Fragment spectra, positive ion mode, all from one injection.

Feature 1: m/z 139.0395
very strong (50-100%):
111.0432 [C6H7O2+ (CO lost)]
strong (15-50%):
139.0379 [C7H7O3+ (precursor)] 65.0378 [C5H5+ (C2H2O3 lost)] 56.9640 55.0537 [C4H7+ (C3O3 lost)] 41.0375 [C3H5+ (C4H2O3 lost)]
medium (4-15%):
108.0688 93.0330 [C6H5O+ (CH2O2 lost)] 71.0116 [C3H3O2+ (C4H4O lost)] 43.0174 [C2H3O+ (C5H4O2 lost)]
Annotation: C7H7O3+; most likely C7H6O3 as [M+H]+. No structure assigned. (p = 0.71). tR 103 s.
Candidates for C7H6O3 [M+H]+, with the chance of each: 6-methyl-4-oxopyran-2-carbaldehyde, Cc1cc(=O)cc(C=O)o1 0.15 | 3-methyl-4-oxopyran-2-carbaldehyde, Cc1c(C=O)occc1=O 0.11 | 5-methyl-4-oxopyran-2-carbaldehyde, Cc1coc(C=O)cc1=O 0.08 | none of these 0.66

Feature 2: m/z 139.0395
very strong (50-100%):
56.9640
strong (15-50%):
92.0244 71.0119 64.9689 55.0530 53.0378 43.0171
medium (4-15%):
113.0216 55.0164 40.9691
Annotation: Ion formula C7H7O3+; adduct and structure open. tR 103 s.

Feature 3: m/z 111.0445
very strong (50-100%):
55.0522 53.0373 [C4H5+ (C2H2O2 lost)] 43.0175 [C2H3O+ (C4H4O lost)] 41.0372
strong (15-50%):
62.0140 56.9635
medium (4-15%):
85.0270 [C4H5O2+ (C2H2 lost)] 57.9326
Annotation: C6H7O2+; most likely C6H6O2 as [M+H]+. No structure assigned. (p = 0.79). tR 105 s.
Candidates for C6H6O2 [M+H]+, with the chance of each: 5-Methylfurfural, Cc1ccc(C=O)o1 0.15 | none of these 0.85

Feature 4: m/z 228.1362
very strong (50-100%):
86.0956 [C5H12N+] 85.0387 [C3H5N2O+]
strong (15-50%):
141.1028 113.1076 84.0431 [C4H6NO+] 71.0678 56.0482 [C3H6N+] 55.0522 41.0372
medium (4-15%):
69.0681
Annotation: Ion formula probably C10H18N3O3+. Class: Carboxylic acids and derivatives. (p = 0.71). tR 106 s.
Candidates for C10H17N3O3 [M+H]+, with the chance of each: CC(C)CC1NC(=O)C(CC(N)=O)NC1=O 0.23 | Cordycedipeptide A, CCC(C)C1NC(=O)C(CC(N)=O)NC1=O 0.04 | N-[5-(2-methylpropyl)-3,6-dioxopiperazin-2-yl]acetamide, CC(=O)NC1NC(=O)C(CC(C)C)NC1=O 0.03 | none of these 0.70

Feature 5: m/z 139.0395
very strong (50-100%):
139.0374 [C7H7O3+ (precursor)] 111.0429 [C6H7O2+ (CO lost)]
strong (15-50%):
83.0479 [C5H7O+ (C2O2 lost)]
medium (4-15%):
95.0234 88.9957 71.0116 [C3H3O2+ (C4H4O lost)] 65.0381 [C5H5+ (C2H2O3 lost)] 61.0003 56.9639 42.0322
Annotation: C7H7O3+; most likely C7H6O3 as [M+H]+. No structure assigned. A better scan would help confirm this. (p = 0.76). tR 107 s.
Candidates for C7H6O3 [M+H]+, with the chance of each: 3,4-Dihydroxybenzaldehyde, O=Cc1ccc(O)c(O)c1 0.15 | 2,5-Dihydroxybenzaldehyde, O=Cc1cc(O)ccc1O 0.09 | 2,4-Dihydroxybenzaldehyde, O=Cc1ccc(O)cc1O 0.04 | none of these 0.72

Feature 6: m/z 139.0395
very strong (50-100%):
111.0426 [C6H7O2+ (CO lost)] 56.9641 55.0529 [C4H7+ (C3O3 lost)] 43.0170 [C2H3O+ (C5H4O2 lost)]
strong (15-50%):
93.0324 [C6H5O+ (CH2O2 lost)] 83.0490 [C5H7O+ (C2O2 lost)] 65.0369 61.0005 53.0375 [C4H5+ (C3H2O3 lost)]
medium (4-15%):
109.0737
Annotation: C7H7O3+; most likely C7H6O3 as [M+H]+. No structure assigned. (p = 0.71). tR 107 s.
Candidates for C7H6O3 [M+H]+, with the chance of each: 6-methyl-4-oxopyran-2-carbaldehyde, Cc1cc(=O)cc(C=O)o1 0.15 | 3-methyl-4-oxopyran-2-carbaldehyde, Cc1c(C=O)occc1=O 0.11 | 5-methyl-4-oxopyran-2-carbaldehyde, Cc1coc(C=O)cc1=O 0.08 | none of these 0.66

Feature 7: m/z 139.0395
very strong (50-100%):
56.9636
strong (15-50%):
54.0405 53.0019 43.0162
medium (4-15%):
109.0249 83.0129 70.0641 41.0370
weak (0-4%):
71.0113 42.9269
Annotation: Ion formula probably C7H7O3+. Much of the strong signal is not assigned to this ion. tR 107 s.

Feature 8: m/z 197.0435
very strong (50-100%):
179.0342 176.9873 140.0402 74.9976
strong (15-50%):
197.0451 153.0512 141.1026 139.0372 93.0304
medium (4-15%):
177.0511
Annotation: Ion formula probably C7H10NaO5+. A better scan would help confirm this. Much of the strong signal is not assigned to this ion. tR 107 s.

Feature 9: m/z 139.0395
very strong (50-100%):
111.0430 [C6H7O2+ (CO lost)] 93.0319 [C6H5O+ (CH2O2 lost)] 83.0479 [C5H7O+ (C2O2 lost)] 56.9637 55.0525 43.0170 [C2H3O+ (C5H4O2 lost)]
strong (15-50%):
55.0165 [C3H3O+ (C4H4O2 lost)] 53.0374 [C4H5+ (C3H2O3 lost)] 42.0327 40.9686
Annotation: C7H7O3+; most likely C7H6O3 as [M+H]+. No structure assigned. A better scan would help confirm this. (p = 0.76). tR 108 s.
Candidates for C7H6O3 [M+H]+, with the chance of each: 3,4-Dihydroxybenzaldehyde, O=Cc1ccc(O)c(O)c1 0.15 | 2,5-Dihydroxybenzaldehyde, O=Cc1cc(O)ccc1O 0.09 | 2,4-Dihydroxybenzaldehyde, O=Cc1ccc(O)cc1O 0.04 | none of these 0.72

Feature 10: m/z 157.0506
very strong (50-100%):
111.0427 [C6H7O2+ (CH2O2 lost)] 65.0376 [C5H5+ (C2H4O4 lost)] 55.0526 53.0373 [C4H5+] 43.0168 [C2H3O+]
strong (15-50%):
83.0485 [C5H7O+ (C2H2O3 lost)] 83.0109 71.0115 [C3H3O2+ (C4H6O2 lost)] 55.0166 [C3H3O+] 41.0372
Annotation: C7H9O4+; most likely C7H8O4 as [M+H]+. No structure assigned. (p = 0.96). tR 109 s.
Candidates for C7H8O4 [M+H]+, with the chance of each: 2,5-bis(hydroxymethyl)pyran-4-one, O=c1cc(CO)occ1CO 0.08 | 3-hydroxy-2-(hydroxymethyl)-6-methylpyran-4-one, Cc1cc(=O)c(O)c(CO)o1 0.04 | 3-hydroxy-6-(hydroxymethyl)-2-methylpyran-4-one, Cc1oc(CO)cc(=O)c1O 0.04 | none of these 0.84

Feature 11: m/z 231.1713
very strong (50-100%):
72.0799 [C4H10N+] 55.0530 [C4H7+]
medium (4-15%):
121.0111 84.0796 [C5H10N+] 58.0720 58.0529 57.0568 53.0376 [C4H5+] 44.0482 [C2H6N+] 43.0538 [C3H7+]
Annotation: [M+H]+ of C11H22N2O3; a weak lead is Valylleucine, CC(C)CC(NC(=O)C(N)C(C)C)C(=O)O or something close to it. Class: Carboxylic acids and derivatives. (p = 0.58). tR 109 s.
Candidates for C11H22N2O3 [M+H]+, with the chance of each: Valylleucine, CC(C)CC(NC(=O)C(N)C(C)C)C(=O)O 0.58 | ValylIsoleucine, CCC(C)C(NC(=O)C(N)C(C)C)C(=O)O 0.04 | none of these 0.38

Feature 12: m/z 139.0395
very strong (50-100%):
139.0376 [C7H7O3+ (precursor)] 111.0430 [C6H7O2+ (CO lost)] 83.0481 [C5H7O+ (C2O2 lost)]
strong (15-50%):
120.9514 88.9961 74.9991 56.9633 55.0162
medium (4-15%):
121.0740 73.0116
Annotation: C7H7O3+; most likely C7H6O3 as [M+H]+. No structure assigned. (p = 0.83). tR 109 s.
Candidates for C7H6O3 [M+H]+, with the chance of each: 2,5-Dihydroxybenzaldehyde, O=Cc1cc(O)ccc1O 0.09 | 6-methyl-3-oxabicyclo[3.2.0]hept-1(5)-ene-2,4-dione, CC1CC2=C1C(=O)OC2=O 0.07 | 3-(5-oxo-2H-furan-3-yl)prop-2-enal, O=CC=CC1=CC(=O)OC1 0.04 | none of these 0.80

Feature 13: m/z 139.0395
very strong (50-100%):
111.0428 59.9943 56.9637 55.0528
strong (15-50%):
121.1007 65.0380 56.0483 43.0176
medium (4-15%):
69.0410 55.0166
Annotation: Ion formula C7H7O3+; adduct and structure open. A better scan would help confirm this. tR 109 s.

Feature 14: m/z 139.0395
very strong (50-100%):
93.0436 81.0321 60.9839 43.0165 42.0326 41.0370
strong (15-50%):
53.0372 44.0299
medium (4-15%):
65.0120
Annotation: Ion formula probably C7H7O3+. Much of the strong signal is not assigned to this ion. tR 109 s.

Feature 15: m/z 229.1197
very strong (50-100%):
183.1130 116.0697 [C5H10NO2+] 72.0795 [C4H10N+]
strong (15-50%):
229.1178 [C10H17N2O4+ (precursor)] 118.0852 [C5H12NO2+] 86.0956 [C5H12N+] 84.0430 [C4H6NO+] 70.0647 [C4H8N+]
medium (4-15%):
212.1098 155.1178
Annotation: C10H17N2O4+; most likely C10H16N2O4 as [M+H]+. No structure assigned. (p = 0.88). tR 110 s.
Candidates for C10H16N2O4 [M+H]+, with the chance of each: Pyroglutamylvaline, CC(C)C(NC(=O)C1CCC(=O)N1)C(=O)O 0.24 | Hydroxyprolyl-Proline, O=C(O)C1CCCN1C(=O)C1CC(O)CN1 0.03 | CC(C)C(N)C(=O)N1C(=O)CCC1C(=O)O 0.03 | none of these 0.70

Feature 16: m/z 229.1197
very strong (50-100%):
84.0433 [C4H6NO+] 72.0796 [C4H10N+] 70.0644 [C4H8N+] 56.0490 [C3H6N+]
strong (15-50%):
44.0485 [C2H6N+] 43.0539 [C3H7+] 41.0373
medium (4-15%):
96.0809 [C6H10N+] 55.0534 [C4H7+] 43.0176 [C2H3O+]
Annotation: C10H17N2O4+; most likely C10H16N2O4 as [M+H]+. No structure assigned. (p = 0.73). tR 110 s.
Candidates, with the chance of each: H-glu-val-oh, CC(C)C(NC(=O)C(N)CCC(=O)O)C(=O)O as [M+H-H2O]+ 0.07 | 3-(3,6-dioxo-5-propan-2-ylpiperazin-2-yl)propanoic acid, CC(C)C1NC(=O)C(CCC(=O)O)NC1=O as [M+H]+ 0.05 | Pyroglutamylvaline, CC(C)C(NC(=O)C1CCC(=O)N1)C(=O)O as [M+H]+ 0.04 | none of these 0.84

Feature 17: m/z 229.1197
very strong (50-100%):
183.1132 118.0856 [C5H12NO2+] 116.0700 [C5H10NO2+] 72.0795 [C4H10N+]
strong (15-50%):
86.0957 [C5H12N+] 84.0432 [C4H6NO+] 70.0639 [C4H8N+]
medium (4-15%):
229.1178 [C10H17N2O4+ (precursor)] 155.1171 [C8H15N2O+ (C2H2O3 lost)] 138.0902 [C8H12NO+ (C2H5NO3 lost)]
Annotation: Ion formula C10H17N2O4+; adduct and structure open. Class: Carboxylic acids and derivatives. (p = 1.00). tR 111 s.
Candidates for C10H16N2O4 [M+H]+, with the chance of each: Pyroglutamylvaline, CC(C)C(NC(=O)C1CCC(=O)N1)C(=O)O 0.29 | 3-(3,6-dioxo-5-propan-2-ylpiperazin-2-yl)propanoic acid, CC(C)C1NC(=O)C(CCC(=O)O)NC1=O 0.07 | none of these 0.64

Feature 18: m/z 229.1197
very strong (50-100%):
84.0434 [C4H6NO+] 72.0797 [C4H10N+] 70.0643 [C4H8N+] 56.0488 [C3H6N+] 41.0376 [C3H5+]
strong (15-50%):
55.0533 [C4H7+] 43.0525
medium (4-15%):
148.9904 96.0803 [C6H10N+] 44.0484 [C2H6N+]
Annotation: C10H17N2O4+; most likely C10H16N2O4 as [M+H]+. No structure assigned. (p = 0.74). tR 111 s.
Candidates, with the chance of each: H-glu-val-oh, CC(C)C(NC(=O)C(N)CCC(=O)O)C(=O)O as [M+H-H2O]+ 0.07 | 3-(3,6-dioxo-5-propan-2-ylpiperazin-2-yl)propanoic acid, CC(C)C1NC(=O)C(CCC(=O)O)NC1=O as [M+H]+ 0.05 | Pyroglutamylvaline, CC(C)C(NC(=O)C1CCC(=O)N1)C(=O)O as [M+H]+ 0.04 | none of these 0.84

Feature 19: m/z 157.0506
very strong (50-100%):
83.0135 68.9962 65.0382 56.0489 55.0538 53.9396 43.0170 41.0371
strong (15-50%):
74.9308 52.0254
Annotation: Ion formula probably C7H9O4+. tR 112 s.

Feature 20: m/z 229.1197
very strong (50-100%):
72.0795 [C4H10N+] 70.0642 [C4H8N+] 55.0530 [C4H7+]
strong (15-50%):
84.0433 [C4H6NO+] 56.0489 [C3H6N+] 55.0163
medium (4-15%):
119.0336 [C4H7O4+] 97.0821 43.0516 41.0371
Annotation: C10H17N2O4+; most likely C10H16N2O4 as [M+H]+. No structure assigned. Class: Carboxylic acids and derivatives. (p = 0.71). tR 113 s.
Candidates, with the chance of each: H-glu-val-oh, CC(C)C(NC(=O)C(N)CCC(=O)O)C(=O)O as [M+H-H2O]+ 0.07 | 3-(3,6-dioxo-5-propan-2-ylpiperazin-2-yl)propanoic acid, CC(C)C1NC(=O)C(CCC(=O)O)NC1=O as [M+H]+ 0.05 | Pyroglutamylvaline, CC(C)C(NC(=O)C1CCC(=O)N1)C(=O)O as [M+H]+ 0.04 | none of these 0.84

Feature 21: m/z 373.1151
very strong (50-100%):
209.0437 [C10H9O5+]
strong (15-50%):
165.0755 [C6H13O5+] 147.0641 [C6H11O4+] 69.0328 [C4H5O+]
medium (4-15%):
175.0610 129.0550 99.0429 [C5H7O2+] 83.0853 [C6H11+] 81.0317 73.0275 [C3H5O2+]
Annotation: Ion formula probably C16H21O10+. (p = 0.80). tR 114 s.

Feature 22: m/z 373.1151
very strong (50-100%):
209.0440 [C10H9O5+]
strong (15-50%):
331.0571 191.0350 181.0478 [C9H9O4+] 163.0379 [C9H7O3+] 129.0549 101.0219 [C4H5O3+]
medium (4-15%):
291.0829 [C15H15O6+ (CH6O4 lost)] 224.0613 218.9988
Annotation: Ion formula probably C16H21O10+. (p = 0.84). tR 114 s.

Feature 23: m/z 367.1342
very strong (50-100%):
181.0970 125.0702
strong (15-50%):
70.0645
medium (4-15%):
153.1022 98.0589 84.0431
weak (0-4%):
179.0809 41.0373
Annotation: Fragments with one fitting formula: 125.0702 C6H9N2O+, 84.0431 C4H6NO+, 70.0645 C4H8N+. Possible markers: 70.0645 (proline immonium). tR 116 s.

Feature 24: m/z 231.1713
very strong (50-100%):
72.0797 [C4H10N+] 55.0531 [C4H7+]
medium (4-15%):
178.9976 123.0412 57.0567 44.0484 [C2H6N+] 42.0329 [C2H4N+]
weak (0-4%):
70.0626 51.9394
Annotation: [M+H]+ of C11H22N2O3; a weak lead is Valylleucine, CC(C)CC(NC(=O)C(N)C(C)C)C(=O)O or something close to it. (p = 0.59). tR 117 s.
Candidates for C11H22N2O3 [M+H]+, with the chance of each: Valylleucine, CC(C)CC(NC(=O)C(N)C(C)C)C(=O)O 0.59 | ValylIsoleucine, CCC(C)C(NC(=O)C(N)C(C)C)C(=O)O 0.04 | none of these 0.37

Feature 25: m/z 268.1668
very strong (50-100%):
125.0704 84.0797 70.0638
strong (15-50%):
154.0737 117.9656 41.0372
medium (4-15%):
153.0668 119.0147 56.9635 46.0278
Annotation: Fragments with one fitting formula: 125.0704 C6H9N2O+, 84.0797 C5H10N+, 70.0638 C4H8N+. Possible markers: 84.0797 (lysine or pipecolate immonium), 70.0638 (proline immonium). Ranked ion formulas (unconfirmed): C13H22N3O3+ 0.38. tR 118 s.

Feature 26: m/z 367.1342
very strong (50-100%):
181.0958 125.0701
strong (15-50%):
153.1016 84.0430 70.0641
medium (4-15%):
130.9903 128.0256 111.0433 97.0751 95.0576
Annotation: Fragments with one fitting formula: 153.1016 C8H13N2O+, 97.0751 C5H9N2+, 84.0430 C4H6NO+, 70.0641 C4H8N+. Possible markers: 84.0430 (glutamate or glutamine fragment), 70.0641 (proline immonium). tR 118 s.

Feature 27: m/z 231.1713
very strong (50-100%):
72.0794 [C4H10N+]
strong (15-50%):
55.0533 [C4H7+]
medium (4-15%):
103.0530 [C8H7+] 77.0379 [C6H5+] 57.0563 56.0491 [C3H6N+]
Annotation: [M+H]+ of C11H22N2O3; a weak lead is Valylleucine, CC(C)CC(NC(=O)C(N)C(C)C)C(=O)O or something close to it. (p = 0.59). tR 120 s.
Candidates for C11H22N2O3 [M+H]+, with the chance of each: Valylleucine, CC(C)CC(NC(=O)C(N)C(C)C)C(=O)O 0.59 | ValylIsoleucine, CCC(C)C(NC(=O)C(N)C(C)C)C(=O)O 0.04 | none of these 0.37

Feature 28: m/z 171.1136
very strong (50-100%):
43.0531 [C3H7+] 41.0372
strong (15-50%):
77.0374 [C6H5+ (C2H10N2O2 lost)] 55.0397 55.0177 [C3H3O+] 44.0482 [C2H6N+] 43.0172 [C2H3O+] 42.0326 [C2H4N+]
medium (4-15%):
56.0487 [C3H6N+] 53.0372 [C4H5+]
Annotation: Ion formula probably C8H15N2O2+. (p = 0.74). tR 122 s.

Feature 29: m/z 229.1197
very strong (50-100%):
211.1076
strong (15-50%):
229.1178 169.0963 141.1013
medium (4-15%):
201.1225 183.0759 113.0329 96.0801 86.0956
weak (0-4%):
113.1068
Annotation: C10H17N2O4+; most likely C10H16N2O4 as [M+H]+. No structure assigned. tR 122 s.

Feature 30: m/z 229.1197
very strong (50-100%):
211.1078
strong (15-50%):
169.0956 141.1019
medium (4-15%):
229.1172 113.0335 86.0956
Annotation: C10H17N2O4+; most likely C10H16N2O4 as [M+H]+. No structure assigned. tR 124 s.

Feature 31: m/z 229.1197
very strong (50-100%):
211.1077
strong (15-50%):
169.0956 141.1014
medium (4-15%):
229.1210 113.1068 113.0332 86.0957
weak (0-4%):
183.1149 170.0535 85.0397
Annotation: C10H17N2O4+; most likely C10H16N2O4 as [M+H]+. No structure assigned. tR 126 s.

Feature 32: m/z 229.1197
very strong (50-100%):
105.0289 [C2H5N2O3+] 85.0389 [C3H5N2O+] 70.0278 [C3H4NO+] 69.0690 [C5H9+] 44.0485 [C2H6N+] 43.0159 41.0372
strong (15-50%):
102.0451 [C8H6+•] 70.0644 [C4H8N+] 57.0684
Annotation: Ion formula probably C10H17N2O4+. (p = 0.55). tR 126 s.

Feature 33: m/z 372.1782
very strong (50-100%):
148.0596 [C5H10NO4+]
strong (15-50%):
225.1228 [C11H17N2O3+] 197.1273 [C10H17N2O2+]
medium (4-15%):
372.1745 [C16H26N3O7+ (precursor)] 130.0482 [C5H8NO3+] 102.0545 [C4H8NO2+]
Annotation: C16H26N3O7+; most likely C16H25N3O7 as [M+H]+. No structure assigned. (p = 0.89). tR 127 s.
Candidates, with the chance of each: CC(C)CC(NC(=O)C1CCC(=O)N1)C(=O)NC(CCC(=O)O)C(=O)O as [M+H]+ (in silico) 0.15 | Glu-Leu-Glu, CC(C)CC(NC(=O)C(N)CCC(=O)O)C(=O)NC(CCC(=O)O)C(=O)O as [M+H-H2O]+ 0.10 | none of these 0.75

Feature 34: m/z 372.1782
very strong (50-100%):
86.0957 [C5H12N+] 84.0433 [C4H6NO+]
strong (15-50%):
102.0540 [C4H8NO2+]
medium (4-15%):
130.0494 [C5H8NO3+] 129.0638 70.0653 [C4H8N+] 70.0360 69.0685 [C5H9+] 56.0485 [C3H6N+]
weak (0-4%):
85.0278
Annotation: Ion formula probably C16H26N3O7+. (p = 0.73). tR 127 s.

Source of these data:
Source: Aspergillus christenseniae
Instrument: 6545 Q-TOF LC/MS
Strain: IBT 22043
Medium: malt extract autolysate agar (Oxoid)
Setting: agar plate screening
Dataset: Production of fungal quinones - problems and prospects MS data
Keywords: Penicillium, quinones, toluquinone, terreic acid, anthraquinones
